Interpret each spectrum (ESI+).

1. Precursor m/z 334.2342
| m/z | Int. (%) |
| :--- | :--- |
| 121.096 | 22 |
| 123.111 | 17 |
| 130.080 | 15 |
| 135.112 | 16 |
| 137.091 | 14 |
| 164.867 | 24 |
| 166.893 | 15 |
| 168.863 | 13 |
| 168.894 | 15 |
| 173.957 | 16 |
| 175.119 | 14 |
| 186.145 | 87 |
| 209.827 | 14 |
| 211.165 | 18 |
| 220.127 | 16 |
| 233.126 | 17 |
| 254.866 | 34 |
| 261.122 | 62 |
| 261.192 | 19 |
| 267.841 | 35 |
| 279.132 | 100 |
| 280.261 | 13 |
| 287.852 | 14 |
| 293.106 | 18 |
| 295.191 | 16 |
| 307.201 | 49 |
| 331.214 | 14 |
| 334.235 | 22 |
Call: Ion formula probably C18H33NNaO3+. This ion alone may not settle the call. Some main peaks are unassigned, so the spectrum may be mixed. tR 460 s.

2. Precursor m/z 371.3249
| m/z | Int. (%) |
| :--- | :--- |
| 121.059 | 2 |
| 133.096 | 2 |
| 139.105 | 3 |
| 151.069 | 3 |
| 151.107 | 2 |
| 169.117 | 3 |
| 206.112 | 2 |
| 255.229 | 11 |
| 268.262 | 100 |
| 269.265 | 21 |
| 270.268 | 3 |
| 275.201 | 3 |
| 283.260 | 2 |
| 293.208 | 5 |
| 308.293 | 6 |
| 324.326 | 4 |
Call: Ion formula probably C21H43N2O3+. Estimated probability 0.73. tR 494 s.
Peaks:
m/z 268.262 C17H34NO+
m/z 308.293 C20H38NO+

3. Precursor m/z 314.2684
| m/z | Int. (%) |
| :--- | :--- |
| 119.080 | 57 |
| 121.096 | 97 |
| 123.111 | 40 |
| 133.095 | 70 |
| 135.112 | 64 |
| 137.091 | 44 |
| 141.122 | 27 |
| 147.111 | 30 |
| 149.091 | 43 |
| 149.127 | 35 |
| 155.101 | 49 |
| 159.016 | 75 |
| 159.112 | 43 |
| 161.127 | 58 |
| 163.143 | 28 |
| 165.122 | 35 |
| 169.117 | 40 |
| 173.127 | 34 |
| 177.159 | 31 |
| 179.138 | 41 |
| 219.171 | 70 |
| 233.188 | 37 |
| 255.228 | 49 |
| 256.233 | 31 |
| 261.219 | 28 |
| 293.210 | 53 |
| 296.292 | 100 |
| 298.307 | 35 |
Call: Ion formula probably C18H36NO3+. Some main peaks are unassigned, so the spectrum may be mixed. tR 497 s.

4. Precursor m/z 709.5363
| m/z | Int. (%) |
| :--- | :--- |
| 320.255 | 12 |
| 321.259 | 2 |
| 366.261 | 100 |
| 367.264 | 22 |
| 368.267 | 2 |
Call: Ion formula probably C38H74N2NaO8+. Estimated probability 0.54. tR 528 s.

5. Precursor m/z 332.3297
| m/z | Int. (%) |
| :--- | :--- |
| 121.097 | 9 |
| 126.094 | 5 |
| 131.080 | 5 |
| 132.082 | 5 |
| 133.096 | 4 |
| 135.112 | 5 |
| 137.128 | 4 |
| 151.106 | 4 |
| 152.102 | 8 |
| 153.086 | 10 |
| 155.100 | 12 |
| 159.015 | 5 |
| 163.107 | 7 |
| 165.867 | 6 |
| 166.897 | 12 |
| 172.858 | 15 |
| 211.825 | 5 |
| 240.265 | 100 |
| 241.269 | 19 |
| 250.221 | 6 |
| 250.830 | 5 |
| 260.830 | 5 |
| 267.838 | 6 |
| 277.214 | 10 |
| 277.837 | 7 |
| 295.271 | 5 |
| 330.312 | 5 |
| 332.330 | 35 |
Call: Ion formula probably C23H42N+. Some main peaks are unassigned, so the spectrum may be mixed. tR 534 s.

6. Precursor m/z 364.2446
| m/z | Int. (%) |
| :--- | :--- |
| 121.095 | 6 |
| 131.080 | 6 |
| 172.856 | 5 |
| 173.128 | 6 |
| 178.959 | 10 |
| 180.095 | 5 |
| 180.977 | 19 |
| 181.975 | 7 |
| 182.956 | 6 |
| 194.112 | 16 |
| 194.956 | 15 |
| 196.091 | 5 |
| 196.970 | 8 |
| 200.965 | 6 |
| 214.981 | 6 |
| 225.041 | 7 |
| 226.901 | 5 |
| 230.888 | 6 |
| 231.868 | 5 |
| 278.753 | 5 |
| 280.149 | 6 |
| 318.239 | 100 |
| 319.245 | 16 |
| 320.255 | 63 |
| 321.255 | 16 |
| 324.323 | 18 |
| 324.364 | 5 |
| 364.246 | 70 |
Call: Ion formula probably C19H35NNaO4+. Estimated probability 0.64. tR 540 s.
Peaks:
m/z 280.149 C13H23NNaO4+
m/z 318.239 C18H33NNaO2+
m/z 320.255 C18H35NNaO2+
m/z 364.246 C19H35NNaO4+ (precursor)

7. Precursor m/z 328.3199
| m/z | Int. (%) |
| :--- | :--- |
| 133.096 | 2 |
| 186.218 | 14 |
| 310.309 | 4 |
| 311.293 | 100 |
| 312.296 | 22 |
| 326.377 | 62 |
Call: Ion formula probably C20H42NO2+. Estimated probability 0.90. tR 558 s.
Peaks:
m/z 310.309 C20H40NO+
m/z 311.293 C20H39O2+

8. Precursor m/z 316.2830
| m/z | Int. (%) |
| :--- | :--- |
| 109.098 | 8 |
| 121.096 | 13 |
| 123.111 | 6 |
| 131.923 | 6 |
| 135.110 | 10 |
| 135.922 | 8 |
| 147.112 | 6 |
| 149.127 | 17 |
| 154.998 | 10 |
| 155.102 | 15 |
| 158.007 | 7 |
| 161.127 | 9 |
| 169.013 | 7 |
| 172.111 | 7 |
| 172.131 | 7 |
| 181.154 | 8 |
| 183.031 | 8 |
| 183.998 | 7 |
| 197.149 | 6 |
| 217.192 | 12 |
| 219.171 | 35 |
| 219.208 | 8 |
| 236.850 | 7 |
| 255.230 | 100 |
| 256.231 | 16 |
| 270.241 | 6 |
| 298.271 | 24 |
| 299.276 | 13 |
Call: Ion formula probably C18H38NO3+. Some main peaks are unassigned, so the spectrum may be mixed. tR 568 s.

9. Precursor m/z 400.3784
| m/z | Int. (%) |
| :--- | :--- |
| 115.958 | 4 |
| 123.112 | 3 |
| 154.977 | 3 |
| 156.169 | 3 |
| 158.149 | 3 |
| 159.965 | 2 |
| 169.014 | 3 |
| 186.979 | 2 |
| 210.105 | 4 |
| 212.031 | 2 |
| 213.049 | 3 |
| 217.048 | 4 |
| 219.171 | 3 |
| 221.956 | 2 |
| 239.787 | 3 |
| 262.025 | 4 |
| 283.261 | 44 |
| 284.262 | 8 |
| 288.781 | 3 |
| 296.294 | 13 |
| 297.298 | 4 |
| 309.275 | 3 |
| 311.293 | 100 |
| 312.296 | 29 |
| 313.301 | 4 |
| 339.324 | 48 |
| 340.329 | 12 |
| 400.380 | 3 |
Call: Ion formula probably C24H50NO3+. Estimated probability 0.62. tR 595 s.
Peaks:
m/z 283.261 C18H35O2+
m/z 296.294 C19H38NO+
m/z 311.293 C20H39O2+
m/z 339.324 C22H43O2+
m/z 400.380 C24H50NO3+ (precursor)

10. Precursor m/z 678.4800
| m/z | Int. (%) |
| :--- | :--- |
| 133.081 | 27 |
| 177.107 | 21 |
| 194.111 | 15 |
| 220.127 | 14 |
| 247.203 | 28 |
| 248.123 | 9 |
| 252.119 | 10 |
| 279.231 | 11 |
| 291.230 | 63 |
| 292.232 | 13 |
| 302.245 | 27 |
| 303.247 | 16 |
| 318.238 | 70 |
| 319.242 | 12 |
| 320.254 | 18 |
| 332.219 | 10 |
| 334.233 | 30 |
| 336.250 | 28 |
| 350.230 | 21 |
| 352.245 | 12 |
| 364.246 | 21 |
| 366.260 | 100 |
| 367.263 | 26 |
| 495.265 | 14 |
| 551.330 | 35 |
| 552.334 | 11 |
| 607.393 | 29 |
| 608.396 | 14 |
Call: Ion formula probably C35H68NO11+. Estimated probability 0.54. tR 599 s.
Peaks:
m/z 279.231 C18H31O2+
m/z 291.230 C19H31O2+
m/z 364.246 C21H34NO4+

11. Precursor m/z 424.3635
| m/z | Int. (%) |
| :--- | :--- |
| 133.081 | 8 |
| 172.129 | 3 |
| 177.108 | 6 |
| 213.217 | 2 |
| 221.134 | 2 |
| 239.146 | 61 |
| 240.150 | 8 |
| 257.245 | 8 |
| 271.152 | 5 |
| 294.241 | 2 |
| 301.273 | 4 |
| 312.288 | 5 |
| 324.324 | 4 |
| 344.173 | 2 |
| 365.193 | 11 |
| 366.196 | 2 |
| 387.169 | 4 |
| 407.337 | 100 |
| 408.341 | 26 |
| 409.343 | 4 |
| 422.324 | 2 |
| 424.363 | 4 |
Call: [M+NH4]+ of C22H46O6; probably Laureth-5, CCCCCCCCCCCCOCCOCCOCCOCCOCCO or a near isomer. Estimated probability 0.83. tR 629 s.
Peaks:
m/z 312.288 C19H38NO2+
m/z 407.337 C22H47O6+
m/z 424.363 C22H50NO6+ (precursor)
Possible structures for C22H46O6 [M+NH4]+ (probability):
0.83 Laureth-5, CCCCCCCCCCCCOCCOCCOCCOCCOCCO
0.17 not listed

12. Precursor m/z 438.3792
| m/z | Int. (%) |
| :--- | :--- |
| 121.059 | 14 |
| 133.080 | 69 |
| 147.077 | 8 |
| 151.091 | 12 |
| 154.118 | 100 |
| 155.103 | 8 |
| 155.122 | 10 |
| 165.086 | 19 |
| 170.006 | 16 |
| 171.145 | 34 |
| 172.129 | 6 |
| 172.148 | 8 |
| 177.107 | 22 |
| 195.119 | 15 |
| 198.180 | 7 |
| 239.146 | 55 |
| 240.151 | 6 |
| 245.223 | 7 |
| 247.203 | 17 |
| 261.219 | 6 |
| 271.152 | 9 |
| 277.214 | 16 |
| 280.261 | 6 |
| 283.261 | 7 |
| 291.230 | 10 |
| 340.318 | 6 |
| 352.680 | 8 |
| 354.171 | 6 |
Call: The ion is C23H52NO6+. A better scan would help confirm this. Some main peaks are unassigned, so the spectrum may be mixed. tR 654 s.

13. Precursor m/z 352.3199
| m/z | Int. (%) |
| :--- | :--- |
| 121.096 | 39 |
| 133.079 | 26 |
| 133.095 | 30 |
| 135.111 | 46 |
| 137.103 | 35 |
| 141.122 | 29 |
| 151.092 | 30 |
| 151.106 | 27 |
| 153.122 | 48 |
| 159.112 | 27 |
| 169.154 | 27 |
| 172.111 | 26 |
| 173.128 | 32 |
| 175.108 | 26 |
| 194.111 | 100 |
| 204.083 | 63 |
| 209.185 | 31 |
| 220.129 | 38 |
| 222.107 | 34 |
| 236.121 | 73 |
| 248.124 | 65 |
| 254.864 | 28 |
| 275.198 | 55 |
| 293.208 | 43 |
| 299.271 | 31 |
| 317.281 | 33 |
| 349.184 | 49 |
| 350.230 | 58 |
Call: Ion formula probably C22H42NO2+. Some main peaks are unassigned, so the spectrum may be mixed. tR 656 s.

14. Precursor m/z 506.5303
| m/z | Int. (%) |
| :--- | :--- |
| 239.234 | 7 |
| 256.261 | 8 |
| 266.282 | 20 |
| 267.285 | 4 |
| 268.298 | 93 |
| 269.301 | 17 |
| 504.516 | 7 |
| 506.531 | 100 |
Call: Ion formula probably C34H68NO+. Estimated probability 0.69. tR 719 s.
Peaks:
m/z 256.261 C16H34NO+
m/z 266.282 C18H36N+
m/z 268.298 C18H38N+
m/z 506.531 C34H68NO+ (precursor)
Possible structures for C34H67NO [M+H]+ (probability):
0.34 N-[(Z)-octadec-9-enyl]hexadecanamide, CCCCCCCCC=CCCCCCCCCNC(=O)CCCCCCCCCCCCCCC
0.66 not listed

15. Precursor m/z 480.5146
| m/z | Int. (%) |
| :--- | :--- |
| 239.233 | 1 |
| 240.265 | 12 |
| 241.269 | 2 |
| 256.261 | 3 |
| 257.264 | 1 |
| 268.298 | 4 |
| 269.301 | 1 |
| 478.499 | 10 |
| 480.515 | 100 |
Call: Ion formula probably C32H66NO+. tR 770 s.

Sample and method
Source: Aspergillus niger
Instrument: impact II
Study design: Aspergillus niger ATCC 1015 was grown in three different media (YPD, AF6 and EG:JM) to compare its metabolite profiles.
Sample metadata: medium: YPD; strain: ATCC 1015
Data set: Aspergillus niger ATCC 1015 in different media
MassIVE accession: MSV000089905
